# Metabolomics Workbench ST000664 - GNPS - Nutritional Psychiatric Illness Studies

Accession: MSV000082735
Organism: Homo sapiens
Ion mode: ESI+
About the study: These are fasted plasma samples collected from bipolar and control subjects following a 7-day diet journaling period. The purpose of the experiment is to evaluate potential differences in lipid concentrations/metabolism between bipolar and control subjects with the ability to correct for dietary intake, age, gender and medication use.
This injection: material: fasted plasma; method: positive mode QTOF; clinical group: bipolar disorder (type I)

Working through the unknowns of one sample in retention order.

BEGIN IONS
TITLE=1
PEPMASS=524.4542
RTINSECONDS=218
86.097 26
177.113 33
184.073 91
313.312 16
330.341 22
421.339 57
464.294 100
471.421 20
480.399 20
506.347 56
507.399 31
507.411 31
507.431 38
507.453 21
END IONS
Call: Neutral losses: NH3 to 507.431. By mass alone: 86.097 C5H12N+.

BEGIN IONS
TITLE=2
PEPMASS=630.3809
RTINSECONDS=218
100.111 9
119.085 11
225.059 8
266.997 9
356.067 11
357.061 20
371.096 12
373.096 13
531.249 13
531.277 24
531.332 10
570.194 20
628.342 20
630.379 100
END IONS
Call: By mass alone: 119.085 C9H11+, 100.111 C6H14N+.

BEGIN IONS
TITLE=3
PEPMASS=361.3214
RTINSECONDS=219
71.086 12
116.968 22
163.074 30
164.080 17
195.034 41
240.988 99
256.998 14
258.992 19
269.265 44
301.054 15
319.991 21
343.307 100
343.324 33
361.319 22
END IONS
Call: Tentative composition C21H43O4+. The selected precursor is its M+2 isotope peak.

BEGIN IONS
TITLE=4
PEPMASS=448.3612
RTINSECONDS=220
129.053 16
195.036 16
196.039 11
253.089 8
254.093 10
267.266 5
341.305 80 C21H41O3+ (loss of C3H9NO3)
341.337 7
383.315 12 C23H43O4+ (loss of CH7NO2)
395.321 23
413.278 10
413.326 100 C24H45O5+ (loss of H2O + NH3)
431.337 64 C24H47O6+ (loss of NH3)
448.361 44 C24H50NO6+ precursor
END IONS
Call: Tentative composition C24H50NO6+.

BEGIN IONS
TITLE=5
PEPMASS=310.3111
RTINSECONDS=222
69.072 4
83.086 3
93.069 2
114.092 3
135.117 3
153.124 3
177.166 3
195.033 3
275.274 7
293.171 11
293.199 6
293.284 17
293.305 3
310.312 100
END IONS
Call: Tentative composition C20H40NO+.

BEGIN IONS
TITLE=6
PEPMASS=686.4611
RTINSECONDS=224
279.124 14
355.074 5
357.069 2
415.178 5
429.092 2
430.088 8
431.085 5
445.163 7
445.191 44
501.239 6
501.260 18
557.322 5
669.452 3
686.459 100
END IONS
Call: Tentative composition C40H64NO8+. This scan alone may not settle the call.

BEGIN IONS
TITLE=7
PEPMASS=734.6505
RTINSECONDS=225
267.269 13 C18H35O+
341.305 62 C21H41O3+
359.316 100 C21H43O4+
376.342 45 C21H46NO4+
END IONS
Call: Ion C42H88NO8+, likely [2M+NH4]+ of C21H42O4; structure open. Another ion of the same compound would help confirm this. Confidence 0.71.

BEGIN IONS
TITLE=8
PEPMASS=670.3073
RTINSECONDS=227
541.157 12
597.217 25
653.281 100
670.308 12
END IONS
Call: Neutral losses: NH3 to 653.281. Ranked ion formulas (unconfirmed): C32H48NO14+ 0.55. Top candidate: [M+NH4]+ of C32H44O14. Under C32H48NO14+: fragments: 653.281 C32H45O14+, 597.217 C28H37O14+, 541.157 C24H29O14+.

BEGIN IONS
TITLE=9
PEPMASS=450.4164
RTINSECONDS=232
59.063 4
89.060 8
133.086 5
151.097 19 C6H15O4+
285.278 3
347.317 100 C20H43O4+ (loss of C5H13NO)
415.345 3
433.388 26 C25H53O5+ (loss of NH3)
450.414 26 C25H56NO5+ precursor
END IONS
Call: Tentative composition C25H56NO5+. Confidence 0.65.

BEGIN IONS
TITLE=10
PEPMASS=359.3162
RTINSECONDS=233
57.074 5
71.087 7
85.102 4
95.086 7 C7H11+
97.102 4 C7H13+
123.119 3
238.999 4
249.257 5 C18H33+ (loss of C3H10O4)
267.268 22 C18H35O+ (loss of C3H8O3)
285.281 6 C18H37O2+ (loss of C3H6O2)
341.305 100 C21H41O3+ (loss of H2O)
342.098 14
359.313 45 C21H43O4+ precursor
END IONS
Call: Likely the lipid MG 18:0 (C21H42O4, [M+H]+). Confidence 0.75.

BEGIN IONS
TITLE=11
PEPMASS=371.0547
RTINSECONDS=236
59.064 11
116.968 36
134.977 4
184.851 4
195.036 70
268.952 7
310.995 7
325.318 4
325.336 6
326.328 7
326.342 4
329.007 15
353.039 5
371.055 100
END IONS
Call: Reads as metal adduct ion. Confidence 0.78.

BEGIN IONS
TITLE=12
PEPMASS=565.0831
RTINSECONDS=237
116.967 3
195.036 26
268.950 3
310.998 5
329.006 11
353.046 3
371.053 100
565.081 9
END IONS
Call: Ranked ion formulas (unconfirmed): C16H27N2O16P2+ 0.12.

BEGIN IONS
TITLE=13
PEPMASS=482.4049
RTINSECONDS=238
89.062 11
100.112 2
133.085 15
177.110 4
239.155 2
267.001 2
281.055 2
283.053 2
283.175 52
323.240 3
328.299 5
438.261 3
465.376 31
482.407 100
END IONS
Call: The ion is C25H56NO7+. This scan alone may not settle the call.

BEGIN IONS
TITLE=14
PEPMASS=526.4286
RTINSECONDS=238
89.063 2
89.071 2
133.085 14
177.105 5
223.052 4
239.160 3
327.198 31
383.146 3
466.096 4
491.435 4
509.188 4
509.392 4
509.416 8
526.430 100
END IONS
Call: The ion is C27H60NO8+. This scan alone may not settle the call.

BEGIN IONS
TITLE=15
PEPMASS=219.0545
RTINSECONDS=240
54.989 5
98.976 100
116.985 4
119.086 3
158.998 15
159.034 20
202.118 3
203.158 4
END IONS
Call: Reads as metal adduct ion. Confidence 0.60.

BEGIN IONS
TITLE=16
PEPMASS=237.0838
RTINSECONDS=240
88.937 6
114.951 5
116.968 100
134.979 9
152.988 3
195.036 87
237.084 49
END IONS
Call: Likely calcium adduct ion: CaC8H21O3S+. Confidence 0.93.

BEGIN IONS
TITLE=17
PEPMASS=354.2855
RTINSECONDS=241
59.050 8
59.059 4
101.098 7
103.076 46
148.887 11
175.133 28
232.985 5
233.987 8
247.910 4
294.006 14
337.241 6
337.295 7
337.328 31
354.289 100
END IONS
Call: By mass alone: 103.076 C5H11O2+, 59.050 C3H7O+.

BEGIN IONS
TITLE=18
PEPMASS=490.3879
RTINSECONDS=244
59.063 14
83.091 5
100.113 81 C6H14N+
116.964 5
195.033 15
432.402 6
455.331 12
472.285 12
490.392 100 C30H52NO4+ precursor
END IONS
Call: Ion C30H52NO4+, likely [M+H]+ of C30H51NO4; structure open. Class: Steroids and steroid derivatives. This scan alone may not settle the call. Confidence 0.74.

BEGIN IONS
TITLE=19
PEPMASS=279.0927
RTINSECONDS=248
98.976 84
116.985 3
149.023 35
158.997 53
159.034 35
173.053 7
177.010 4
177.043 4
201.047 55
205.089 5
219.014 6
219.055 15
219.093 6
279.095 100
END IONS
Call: The ion is C18H16OP+.

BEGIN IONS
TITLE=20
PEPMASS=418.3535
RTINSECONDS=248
117.057 6
267.269 7 C18H35O+ (loss of C5H13NO4)
341.307 59 C21H41O3+ (loss of C2H7NO2)
383.315 100 C23H43O4+ (loss of H2O + NH3)
401.326 41 C23H45O5+ (loss of NH3)
418.354 15 C23H48NO5+ precursor
END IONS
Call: Ion C23H48NO5+, likely [M+NH4]+ of C23H44O5; structure open. Class: Glycerolipids. Confidence 0.99.

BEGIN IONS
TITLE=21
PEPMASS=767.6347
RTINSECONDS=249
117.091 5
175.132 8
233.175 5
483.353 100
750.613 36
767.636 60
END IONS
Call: Tentative composition C44H88NaO8+. Another ion of the same compound would help confirm this. Some main peaks are unassigned, so the spectrum may be mixed.

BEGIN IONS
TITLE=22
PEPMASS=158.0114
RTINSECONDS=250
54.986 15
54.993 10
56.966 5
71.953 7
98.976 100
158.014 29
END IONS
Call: Reads as inorganic or metal-containing ion. Confidence 0.80.

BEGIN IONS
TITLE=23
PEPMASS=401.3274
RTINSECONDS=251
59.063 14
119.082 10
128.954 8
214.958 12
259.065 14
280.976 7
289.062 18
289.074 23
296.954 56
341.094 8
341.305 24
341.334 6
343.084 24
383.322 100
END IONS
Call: Tentative composition C23H45O5+. This scan alone may not settle the call.

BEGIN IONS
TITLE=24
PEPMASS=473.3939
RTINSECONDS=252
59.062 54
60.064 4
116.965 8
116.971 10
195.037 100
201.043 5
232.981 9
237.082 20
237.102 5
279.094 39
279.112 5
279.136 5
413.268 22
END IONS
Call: Tentative composition C26H53N2O5+. Another ion of the same compound would help confirm this.

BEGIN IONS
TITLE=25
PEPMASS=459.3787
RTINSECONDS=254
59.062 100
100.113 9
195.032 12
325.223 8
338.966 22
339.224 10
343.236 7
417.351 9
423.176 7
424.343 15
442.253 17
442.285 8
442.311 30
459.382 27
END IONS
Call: Tentative composition C25H51N2O5+. Another ion of the same compound would help confirm this.

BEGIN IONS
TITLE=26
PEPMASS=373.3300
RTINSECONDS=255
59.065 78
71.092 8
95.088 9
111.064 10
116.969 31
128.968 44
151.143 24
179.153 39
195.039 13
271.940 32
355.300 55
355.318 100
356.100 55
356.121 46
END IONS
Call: The ion is C22H45O4+. This scan alone may not settle the call.

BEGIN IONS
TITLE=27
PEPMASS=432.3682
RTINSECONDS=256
75.046 10
131.070 40 C6H11O3+
195.038 13
196.042 9
237.083 19
238.080 11
238.091 14
238.109 8
341.304 100 C21H41O3+ (loss of C3H9NO2)
397.317 7
415.203 9
415.248 9
415.339 67
432.374 9 C24H50NO5+ precursor
END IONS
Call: Ion C24H50NO5+, likely [M+NH4]+ of C24H46O5; structure open. This scan alone may not settle the call. Confidence 0.83.

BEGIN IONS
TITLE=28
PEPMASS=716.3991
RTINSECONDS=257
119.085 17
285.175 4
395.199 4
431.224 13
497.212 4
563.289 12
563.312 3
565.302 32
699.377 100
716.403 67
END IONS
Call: Neutral losses: NH3 to 699.377. By mass alone: 119.085 C9H11+.

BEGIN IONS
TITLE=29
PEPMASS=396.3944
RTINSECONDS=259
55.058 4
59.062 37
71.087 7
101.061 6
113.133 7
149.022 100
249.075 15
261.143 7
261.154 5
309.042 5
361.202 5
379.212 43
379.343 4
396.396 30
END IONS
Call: By mass alone: 113.133 C8H17+, 101.061 C5H9O2+, 71.087 C5H11+.
